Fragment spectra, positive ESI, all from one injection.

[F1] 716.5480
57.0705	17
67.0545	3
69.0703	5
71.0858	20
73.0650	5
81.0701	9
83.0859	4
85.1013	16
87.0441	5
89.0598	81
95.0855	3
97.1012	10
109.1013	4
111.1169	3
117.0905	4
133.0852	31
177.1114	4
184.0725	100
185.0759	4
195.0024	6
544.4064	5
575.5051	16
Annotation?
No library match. No formula scored well. Low-mass fragments fit 97.1012 C7H13+, 89.0598 C4H9O2+, 85.1013 C6H13+, 81.0701 C6H9+, 73.0650 C4H9O+, 71.0858 C5H11+, 57.0705 C4H9+. Commonly read as 89.0598 (polyethylene glycol unit), though other structures fit. RT = 24.9 min

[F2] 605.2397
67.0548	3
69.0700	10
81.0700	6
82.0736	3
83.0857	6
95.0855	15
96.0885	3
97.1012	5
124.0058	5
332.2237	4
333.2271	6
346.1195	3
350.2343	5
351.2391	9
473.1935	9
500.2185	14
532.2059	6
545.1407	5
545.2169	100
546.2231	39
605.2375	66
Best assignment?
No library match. No formula scored well. Low-mass fragments fit 97.1012 C7H13+, 95.0855 C7H11+, 83.0857 C6H11+, 81.0700 C6H9+, 69.0700 C5H9+. RT = 25.4 min

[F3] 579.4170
67.0547	10	C5H7+
67.9219	11
69.0702	14	C5H9+
72.0684	8
81.0703	100	C6H9+
83.0859	15	C6H11+
88.9703	8
95.0856	48	C7H11+
97.1010	8	C7H13+
109.1010	36	C8H13+
121.1012	9	C9H13+
135.1161	15	C10H15+
137.1322	10	C10H17+
163.1474	11	C12H19+
182.1911	8
187.0749	41	C12H11O2+
225.0906	35	C15H13O2+
251.1043	13
438.3314	12
506.2309	10
Which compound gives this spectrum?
Ion formula probably C41H55O2+. RT = 25.3 min

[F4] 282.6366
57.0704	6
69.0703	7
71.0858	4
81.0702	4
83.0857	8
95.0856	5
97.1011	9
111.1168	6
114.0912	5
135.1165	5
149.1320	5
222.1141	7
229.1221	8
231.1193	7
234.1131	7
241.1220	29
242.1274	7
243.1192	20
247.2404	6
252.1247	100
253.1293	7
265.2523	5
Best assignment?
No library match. No formula scored well. Low-mass fragments fit 69.0703 C5H9+, 57.0704 C4H9+. RT = 25.2 min

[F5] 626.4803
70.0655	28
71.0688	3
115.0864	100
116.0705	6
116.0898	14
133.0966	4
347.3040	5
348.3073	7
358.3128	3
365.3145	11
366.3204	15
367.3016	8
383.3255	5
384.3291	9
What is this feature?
[M+H]+ of C35H64N2O7; a weak lead is CCCC=CCCCCCCCC(=O)OC(CCCCCCCC)CCCCCCCC(=O)NCC(=O)NC(CO)C(=O)O or something close to it. The selected precursor is its M+1 isotope peak. RT = 24.9 min

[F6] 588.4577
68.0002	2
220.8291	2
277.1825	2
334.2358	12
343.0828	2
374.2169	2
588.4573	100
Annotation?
[M+Na]+ of C34H63NO5; a weak lead is CCCCCC=CCCCCCCCC(=O)OC(CCCCCCCC)CCCCCCCC(=O)NCC(=O)O or something close to it. This ion alone may not settle the call. RT = 25.2 min

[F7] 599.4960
70.0655	18	C4H8N+
115.0863	100	C5H11N2O+
116.0702	9	C5H10NO2+
133.0963	4	C5H13N2O2+
159.0758	4
305.2581	4	C19H33N2O+
323.2677	11	C19H35N2O2+
324.2512	5
337.2828	6
338.2669	4
341.2782	3
351.2976	5
355.2931	3
What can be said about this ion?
C34H67N2O6+; most likely C34H66N2O6 as [M+H]+. No structure assigned. RT = 25.5 min

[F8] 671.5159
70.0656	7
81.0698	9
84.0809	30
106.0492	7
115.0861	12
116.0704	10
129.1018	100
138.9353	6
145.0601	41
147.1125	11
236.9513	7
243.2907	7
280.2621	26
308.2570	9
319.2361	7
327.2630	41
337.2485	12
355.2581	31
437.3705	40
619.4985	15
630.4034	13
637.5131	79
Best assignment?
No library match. No formula scored well. Low-mass fragments fit 147.1125 C6H15N2O2+, 145.0601 C5H9N2O3+, 129.1018 C6H13N2O+, 116.0704 C5H10NO2+, 115.0861 C5H11N2O+, 106.0492 C3H8NO3+, 84.0809 C5H10N+, 81.0698 C6H9+, 70.0656 C4H8N+. Commonly read as 84.0809 (lysine or pipecolate immonium), though other structures fit. RT = 25.3 min

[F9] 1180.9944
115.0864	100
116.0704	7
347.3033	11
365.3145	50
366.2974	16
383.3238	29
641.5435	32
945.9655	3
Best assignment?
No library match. No formula scored well. Low-mass fragments fit 116.0704 C5H10NO2+, 115.0864 C5H11N2O+. RT = 25.5 min

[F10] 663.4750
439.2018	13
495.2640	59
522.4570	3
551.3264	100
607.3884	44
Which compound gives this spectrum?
Ion formula probably C35H69NO8P+. The selected precursor is its M+1 isotope peak. RT = 25.5 min

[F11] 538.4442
67.0545	5	C5H7+
67.9216	5
69.0703	4	C5H9+
76.0396	100	C2H6NO2+
81.0701	14	C6H9+
83.0858	7	C6H11+
95.0856	22	C7H11+
97.1009	5	C7H13+
105.8875	3
109.1011	13	C8H13+
121.1007	6	C9H13+
123.1162	7	C9H15+
135.1162	15	C10H15+
149.1319	5	C11H17+
163.1474	3
184.0731	7
219.2102	13	C16H27+
237.2196	5
244.7874	3
279.1395	3
298.2346	4
312.2505	26
Best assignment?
[M+H]+ of C32H59NO5; a weak lead is 2-[8-[(Z)-tetradec-9-enoyl]oxyhexadecanoylamino]acetic acid, CCCCC=CCCCCCCCC(=O)OC(CCCCCCCC)CCCCCCC(=O)NCC(=O)O or something close to it. RT = 25.6 min.
Chance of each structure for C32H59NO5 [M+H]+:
  2-[8-[(Z)-tetradec-9-enoyl]oxyhexadecanoylamino]acetic acid, CCCCC=CCCCCCCCC(=O)OC(CCCCCCCC)CCCCCCC(=O)NCC(=O)O: 18%
  2-[8-[(Z)-hexadec-9-enoyl]oxytetradecanoylamino]acetic acid, CCCCCCC=CCCCCCCCC(=O)OC(CCCCCC)CCCCCCC(=O)NCC(=O)O: 6%
  CCCCC=CCCCCCCCC(=O)OC(CCCCCCC)CCCCCCCC(=O)NCC(=O)O (in silico): 4%
  none of these: 72%

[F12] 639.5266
60.0449	17	C2H6NO+
70.0656	14	C4H8N+
81.0703	10	C6H9+
83.0856	13	C6H11+
84.0809	59	C5H10N+
95.0855	11	C7H11+
106.0497	50	C3H8NO3+
115.0863	52	C5H11N2O+
129.1017	80	C6H13N2O+
130.0858	21	C6H12NO2+
145.0601	100	C5H9N2O3+
147.1120	17	C6H15N2O2+
237.2203	88	C16H29O+
266.2465	44	C17H32NO+
278.2463	12	C18H32NO+
294.2412	25	C18H32NO2+
312.2523	11	C18H34NO3+
365.3154	11	C22H41N2O2+
381.2708	23
381.3098	27	C22H41N2O3+
383.3245	14
639.5244	17	C37H71N2O6+ precursor
Best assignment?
Ion formula probably C37H71N2O6+. A better scan would help confirm this. RT = 25.5 min

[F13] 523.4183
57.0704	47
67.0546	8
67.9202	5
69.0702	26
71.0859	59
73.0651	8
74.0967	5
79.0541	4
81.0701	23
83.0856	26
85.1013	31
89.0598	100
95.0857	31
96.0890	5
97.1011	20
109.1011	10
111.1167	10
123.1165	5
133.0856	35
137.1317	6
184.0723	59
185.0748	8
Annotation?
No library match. No formula scored well. Low-mass fragments fit 137.1317 C10H17+, 133.0856 C6H13O3+, 123.1165 C9H15+, 111.1167 C8H15+, 109.1011 C8H13+, 97.1011 C7H13+, 95.0857 C7H11+, 89.0598 C4H9O2+, 85.1013 C6H13+, 83.0856 C6H11+, 81.0701 C6H9+, 73.0651 C4H9O+, 71.0859 C5H11+, 69.0702 C5H9+, 67.0546 C5H7+, 57.0704 C4H9+. Commonly read as 133.0856 (polyethylene glycol unit), 89.0598 (polyethylene glycol unit), though other structures fit. RT = 25.5 min

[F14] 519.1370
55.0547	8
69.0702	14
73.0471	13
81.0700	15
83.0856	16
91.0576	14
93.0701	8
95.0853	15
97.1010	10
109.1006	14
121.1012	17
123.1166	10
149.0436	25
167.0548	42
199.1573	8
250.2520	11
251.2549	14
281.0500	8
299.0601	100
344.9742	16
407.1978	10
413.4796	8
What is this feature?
Reads as siloxane background ion. RT = 25.4 min

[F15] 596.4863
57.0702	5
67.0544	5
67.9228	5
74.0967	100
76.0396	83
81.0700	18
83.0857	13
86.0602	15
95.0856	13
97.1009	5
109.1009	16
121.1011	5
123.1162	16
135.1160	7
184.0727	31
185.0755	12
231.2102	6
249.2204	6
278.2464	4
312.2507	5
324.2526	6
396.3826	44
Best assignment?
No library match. Ranked ion formulas (unconfirmed): C35H66NO6+ (score 0.83, explains 90%). If C35H66NO6+: fragments: 396.3826 C25H50NO2+, 324.2526 C19H34NO3+, 278.2464 C18H32NO+, 249.2204 C17H29O+, 231.2102 C17H27+, 135.1160 C10H15+, 123.1162 C9H15+, 121.1011 C9H13+, 109.1009 C8H13+, 97.1009 C7H13+, 95.0856 C7H11+, 83.0857 C6H11+, 81.0700 C6H9+, 67.0544 C5H7+, 57.0702 C4H9+. RT = 25.4 min

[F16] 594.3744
57.0704	4
69.0702	3
71.0859	3
81.0702	4	C6H9+
83.0857	3
86.0964	4
95.0854	5	C7H11+
109.1010	8	C8H13+
124.0059	7
126.0015	7
173.1167	3
184.0727	100	C5H15NO4P+
334.2389	13
335.2425	20	C17H35O6+
336.2384	37	C16H34NO6+
352.2493	5	C20H34NO4+
353.2530	8
354.2495	17
453.3562	11	C27H49O5+
558.4391	8
Best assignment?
Ion formula probably C29H57NO9P+. RT = 25.3 min

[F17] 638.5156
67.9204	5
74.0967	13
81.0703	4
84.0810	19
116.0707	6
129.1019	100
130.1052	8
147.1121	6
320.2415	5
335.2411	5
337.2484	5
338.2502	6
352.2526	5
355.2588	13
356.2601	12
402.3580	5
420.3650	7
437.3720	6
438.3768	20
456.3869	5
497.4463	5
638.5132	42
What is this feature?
Ion formula probably C37H69N2O6+. The selected precursor is its M+1 isotope peak. RT = 25.2 min

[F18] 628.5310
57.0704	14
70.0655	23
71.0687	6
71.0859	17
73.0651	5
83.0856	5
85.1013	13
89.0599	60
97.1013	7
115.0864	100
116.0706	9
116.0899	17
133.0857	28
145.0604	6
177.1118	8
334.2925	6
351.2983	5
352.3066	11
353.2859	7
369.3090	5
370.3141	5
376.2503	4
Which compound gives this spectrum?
Ion formula probably C36H71N2O6+. The selected precursor is its M+1 isotope peak. RT = 25.2 min

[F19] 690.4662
58.0657	28	C3H8N+
67.0546	10	C5H7+
69.0703	9	C5H9+
71.0495	7	C4H7O+
81.0701	29	C6H9+
83.0858	11	C6H11+
85.0650	14	C5H9O+
95.0856	30	C7H11+
97.1012	8	C7H13+
109.1011	8	C8H13+
121.1009	8	C9H13+
123.1164	8	C9H15+
135.1163	5	C10H15+
137.1319	5	C10H17+
147.1162	16	C11H15+
165.1268	11	C11H17O+
183.1375	5	C11H19O2+
184.0727	9	C5H15NO4P+
201.1475	3
261.2571	3
279.2673	4
535.4338	100	C33H59O5+
What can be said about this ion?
C36H69NO9P+; most likely C36H68NO9P as [M+H]+. No structure assigned. Likely class: Glycerophospholipids. RT = 25.3 min

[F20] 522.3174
57.0704	8	C4H9+
67.0546	7	C5H7+
69.0704	9	C5H9+
74.0968	6	C4H12N+
81.0701	14	C6H9+
83.0857	10	C6H11+
86.0966	3
95.0855	15	C7H11+
97.1010	6	C7H13+
109.1011	10	C8H13+
121.1012	5	C9H13+
135.1166	3
184.0726	100	C5H15NO4P+
What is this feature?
Ion formula probably C25H49NO8P+. RT = 25.3 min

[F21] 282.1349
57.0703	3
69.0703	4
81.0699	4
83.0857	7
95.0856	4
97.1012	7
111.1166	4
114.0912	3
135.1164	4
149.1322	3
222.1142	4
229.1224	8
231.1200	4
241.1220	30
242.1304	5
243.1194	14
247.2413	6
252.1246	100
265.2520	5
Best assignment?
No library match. No formula scored well. Mass differences fit CH2O to 252.1246. Low-mass fragments fit 97.1012 C7H13+, 83.0857 C6H11+. RT = 25.2 min

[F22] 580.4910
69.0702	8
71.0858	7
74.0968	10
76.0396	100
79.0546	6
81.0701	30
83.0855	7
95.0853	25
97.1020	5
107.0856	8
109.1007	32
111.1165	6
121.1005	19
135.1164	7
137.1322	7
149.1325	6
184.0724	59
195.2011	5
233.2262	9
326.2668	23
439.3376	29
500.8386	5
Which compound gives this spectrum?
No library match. No formula scored well. Low-mass fragments fit 149.1325 C11H17+, 137.1322 C10H17+, 135.1164 C10H15+, 121.1005 C9H13+, 111.1165 C8H15+, 109.1007 C8H13+, 107.0856 C8H11+, 95.0853 C7H11+, 83.0855 C6H11+, 81.0701 C6H9+, 79.0546 C6H7+, 76.0396 C2H6NO2+, 74.0968 C4H12N+, 71.0858 C5H11+, 69.0702 C5H9+. RT = 25.0 min

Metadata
Source: Postechiella marina
Mass spectrometer: Q Exactive Plus
Preparation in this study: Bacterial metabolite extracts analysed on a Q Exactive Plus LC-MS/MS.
Setting: Wadden Sea isolate
Material: bacterial metabolite extract
Dataset: microbeMASST submission MPI Bremen
